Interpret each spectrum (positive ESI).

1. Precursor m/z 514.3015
WEAK: [124.0820,243.1468,309.1813,147.1093,460.2979,195.1230 [C8H19O5+],364.2075,189.1102 [C9H17O4+],461.0622,355.0498,502.8168,511.1778,239.1502 [C10H23O6+],188.1040,239.1167,295.6933,416.2725,191.1262 [C9H19O4+],505.7920,104.0306,130.0838,334.0233,298.6722,156.0767,223.1615,178.1224 [C11H16NO+],297.0666,505.2830,233.1722 [C12H25O4+],397.2369 [C25H33O4+]]
STRONG: [133.0854 [C6H13O3+],221.1376 [C10H21O5+],177.1118 [C8H17O4+],89.0622,134.0939,155.0985]
ID: Ion formula probably C26H44NO9+. Retention 207 s.

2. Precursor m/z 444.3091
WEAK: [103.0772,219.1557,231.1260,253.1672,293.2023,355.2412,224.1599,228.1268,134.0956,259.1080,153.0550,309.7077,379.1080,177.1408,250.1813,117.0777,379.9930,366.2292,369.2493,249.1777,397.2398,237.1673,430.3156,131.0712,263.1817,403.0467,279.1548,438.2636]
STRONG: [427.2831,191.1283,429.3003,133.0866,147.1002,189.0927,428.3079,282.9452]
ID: Precursor loses NH3 to 427.2831. Formula candidates: C22H42N3O6+ (score 0.21, explains 78%). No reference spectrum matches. Retention 201 s.

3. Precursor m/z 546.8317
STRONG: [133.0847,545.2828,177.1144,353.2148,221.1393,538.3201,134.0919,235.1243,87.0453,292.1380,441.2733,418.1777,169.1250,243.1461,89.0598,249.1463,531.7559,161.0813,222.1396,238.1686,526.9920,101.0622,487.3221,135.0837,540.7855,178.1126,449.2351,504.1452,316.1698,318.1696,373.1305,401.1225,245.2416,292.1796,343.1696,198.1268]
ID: By mass alone: 89.0598 C4H9O2+, 87.0453 C4H7O2+. Commonly read as 89.0598 (polyethylene glycol unit), though other structures fit. No confident formula. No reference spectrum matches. Retention 211 s.

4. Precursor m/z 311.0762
WEAK: [92.0497 [C6H6N+ (*c1ccc(N)cc1)],154.0600 [C6H8N3O2+ (*Nc1cc(OC)nc(OC)n1)],293.0764,173.0581,157.0815,169.1924,145.1050,231.1476,247.1242,293.2036,127.0543 [C10H7+],110.0352 [C4H4N3O+],120.0596 [C3H10N3S+],133.0741 [C8H9N2+],288.1091,115.0762 [C6H11O2+],295.1535,246.1057]
STRONG: [156.0779,156.0100,218.0260 [C11H8NO2S+ (loss of CH7N3O2)],108.0473 [C3H10NOS+],245.1070]
ID: Likely Sulfadimethoxine, COc1cc(NS(=O)(=O)c2ccc(N)cc2)nc(OC)n1 (C12H14N4O4S, [M+H]+). Class: Benzene and substituted derivatives. Retention 209 s.
Structure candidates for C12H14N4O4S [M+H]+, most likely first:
  Sulfadimethoxine, COc1cc(NS(=O)(=O)c2ccc(N)cc2)nc(OC)n1: 0.77
  sulphamoprine, COc1cc(OC)nc(NS(=O)(=O)c2ccc(N)cc2)n1: 0.09
  Sulfadoxine, COc1ncnc(NS(=O)(=O)c2ccc(N)cc2)c1OC: 0.05
  none of these: 0.09

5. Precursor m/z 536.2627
WEAK: [199.1251,309.1930,397.2357,265.1795 [C16H25O3+],353.2581,516.3473,103.0386 [C4H7O3+],533.3827,219.1248,228.1391 [C15H18NO+],528.3040,134.0820,117.0898 [C6H13O2+],228.1171,293.1900 [C21H25O+],516.2776,322.1768,388.2549,430.7523,250.0860 [C16H12NO2+],147.1001 [C7H15O3+],258.0692,325.1266,501.2278 [C24H37O11+ (loss of H2O + NH3)],306.8797]
STRONG: [133.0861 [C6H13O3+],89.0619,193.0504 [C10H9O4+],221.1375 [C10H21O5+],177.1133 [C8H17O4+],519.2456 [C24H39O12+ (loss of NH3)],237.0747 [C12H13O5+],520.2447,254.1410 [C13H20NO4+],281.0966 [C21H13O+],333.0617]
ID: Ion formula probably C24H42NO12+. This scan alone may not settle the call. Retention 210 s.

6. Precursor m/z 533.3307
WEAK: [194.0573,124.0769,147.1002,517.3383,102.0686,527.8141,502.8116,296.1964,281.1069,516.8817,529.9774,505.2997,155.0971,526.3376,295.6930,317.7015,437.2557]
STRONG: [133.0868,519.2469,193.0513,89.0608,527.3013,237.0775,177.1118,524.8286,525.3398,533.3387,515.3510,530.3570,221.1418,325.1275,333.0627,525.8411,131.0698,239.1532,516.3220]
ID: Ion formula probably C27H49O10+. The call may need more than this one scan. Retention 208 s.

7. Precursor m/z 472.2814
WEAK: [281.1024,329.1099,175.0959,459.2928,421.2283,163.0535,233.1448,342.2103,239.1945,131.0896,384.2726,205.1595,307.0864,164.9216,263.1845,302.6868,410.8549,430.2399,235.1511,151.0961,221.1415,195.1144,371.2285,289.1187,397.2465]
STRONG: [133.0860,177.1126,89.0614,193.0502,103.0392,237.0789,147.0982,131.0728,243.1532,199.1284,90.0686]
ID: Precursor loses C2H5NO2 to 397.2465. By mass alone: 89.0614 C4H9O2+. Commonly read as 89.0614 (polyethylene glycol unit), though other structures fit. No confident formula. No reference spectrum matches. Retention 204 s.

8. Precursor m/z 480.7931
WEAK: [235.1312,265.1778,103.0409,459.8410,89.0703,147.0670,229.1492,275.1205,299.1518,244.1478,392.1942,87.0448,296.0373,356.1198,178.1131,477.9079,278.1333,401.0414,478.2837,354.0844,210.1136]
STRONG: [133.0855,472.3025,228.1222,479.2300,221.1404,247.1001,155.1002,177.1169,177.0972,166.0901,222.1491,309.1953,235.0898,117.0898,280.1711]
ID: By mass alone: 89.0703 C3H9N2O+, 87.0448 C4H7O2+. No confident formula. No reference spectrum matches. Retention 204 s.

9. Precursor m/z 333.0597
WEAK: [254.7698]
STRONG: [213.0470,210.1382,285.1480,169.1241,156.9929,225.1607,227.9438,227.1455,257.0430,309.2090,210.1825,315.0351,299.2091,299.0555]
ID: Ion formula probably C12H14N4NaO4S+. Another ion of the same compound would help confirm this. Retention 210 s.

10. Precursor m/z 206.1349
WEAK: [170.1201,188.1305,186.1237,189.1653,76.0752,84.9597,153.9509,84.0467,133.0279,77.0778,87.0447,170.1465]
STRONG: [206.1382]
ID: No confident formula. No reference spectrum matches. Retention 205 s.

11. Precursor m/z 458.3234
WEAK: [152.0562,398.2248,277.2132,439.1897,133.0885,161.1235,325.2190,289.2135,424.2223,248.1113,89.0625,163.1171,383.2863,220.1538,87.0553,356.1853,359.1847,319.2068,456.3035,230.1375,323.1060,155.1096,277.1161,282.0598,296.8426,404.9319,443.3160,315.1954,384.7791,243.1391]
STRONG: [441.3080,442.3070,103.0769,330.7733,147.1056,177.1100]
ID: By mass alone: 103.0769 C5H11O2+, 87.0553 C3H7N2O+. No confident formula. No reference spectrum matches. Retention 215 s.

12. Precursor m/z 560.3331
WEAK: [373.1951,131.0728,237.0942 [C9H17O7+],168.1036 [C9H14NO2+],558.7950,91.0792,431.2068 [C17H35O12+],199.1307 [C11H19O3+],337.1866 [C15H29O8+],452.5178,90.0672,395.2140,238.8653,517.1456,297.2889,404.7281,553.8139,555.3129,161.1186 [C8H17O3+],283.1755 [C12H27O7+],482.2721,309.1749,337.2194 [C16H33O7+],146.0961 [C10H12N+],471.2782 [C21H43O11+ (loss of C3H7NO2)],489.1891,147.1012 [C7H15O3+],309.6909]
STRONG: [133.0855 [C6H13O3+],177.1122 [C8H17O4+],89.0617,221.1389 [C10H21O5+],134.0905,87.0441 [C4H7O2+],265.1653 [C12H25O6+],193.0493 [C10H9O4+]]
ID: Ion formula probably C24H50NO13+. This scan alone may not settle the call. Retention 213 s.

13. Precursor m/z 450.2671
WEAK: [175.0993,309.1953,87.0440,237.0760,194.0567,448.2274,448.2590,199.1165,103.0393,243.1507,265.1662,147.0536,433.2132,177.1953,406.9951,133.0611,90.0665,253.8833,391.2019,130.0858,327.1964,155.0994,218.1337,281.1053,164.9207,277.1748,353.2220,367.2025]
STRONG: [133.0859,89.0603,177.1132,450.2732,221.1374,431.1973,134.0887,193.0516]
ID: By mass alone: 89.0603 C4H9O2+, 87.0440 C4H7O2+. Commonly read as 89.0603 (polyethylene glycol unit), though other structures fit. No confident formula. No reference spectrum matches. Retention 201 s.

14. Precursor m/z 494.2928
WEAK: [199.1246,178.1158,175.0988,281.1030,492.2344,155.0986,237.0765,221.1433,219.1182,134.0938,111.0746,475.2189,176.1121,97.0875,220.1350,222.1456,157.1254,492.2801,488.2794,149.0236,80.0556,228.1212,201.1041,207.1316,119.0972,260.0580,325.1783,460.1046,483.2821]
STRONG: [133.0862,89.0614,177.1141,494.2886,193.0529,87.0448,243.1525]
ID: By mass alone: 89.0614 C4H9O2+, 87.0448 C4H7O2+. Commonly read as 89.0614 (polyethylene glycol unit), though other structures fit. No confident formula. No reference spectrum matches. Retention 206 s.

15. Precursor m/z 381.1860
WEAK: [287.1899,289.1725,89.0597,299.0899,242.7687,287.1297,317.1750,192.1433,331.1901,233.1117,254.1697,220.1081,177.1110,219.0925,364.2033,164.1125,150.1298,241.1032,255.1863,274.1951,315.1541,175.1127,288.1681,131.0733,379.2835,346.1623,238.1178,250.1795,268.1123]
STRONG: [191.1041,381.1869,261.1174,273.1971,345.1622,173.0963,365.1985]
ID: Precursor loses 2 H2O to 345.1622. By mass alone: 89.0597 C4H9O2+. Commonly read as 89.0597 (polyethylene glycol unit), though other structures fit. Formula candidates: C16H33N2O4S2+ (score 0.21, explains 86%). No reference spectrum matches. Retention 226 s.

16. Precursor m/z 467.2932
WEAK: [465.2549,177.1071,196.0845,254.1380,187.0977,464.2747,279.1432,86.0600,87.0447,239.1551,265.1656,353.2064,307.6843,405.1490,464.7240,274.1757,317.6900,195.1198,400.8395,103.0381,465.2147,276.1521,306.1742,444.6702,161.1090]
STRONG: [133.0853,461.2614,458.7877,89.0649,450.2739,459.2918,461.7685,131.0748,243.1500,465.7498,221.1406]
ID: By mass alone: 103.0381 C4H7O3+, 87.0447 C4H7O2+, 86.0600 C4H8NO+. No confident formula. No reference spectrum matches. Retention 201 s.

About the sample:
Organism: Homo sapiens
Mass spectrometer: maXis
Preparation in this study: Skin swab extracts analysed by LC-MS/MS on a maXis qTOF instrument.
Material: skin swab extract
Study: skin swabs
Keywords: skin swabs, lesions
MassIVE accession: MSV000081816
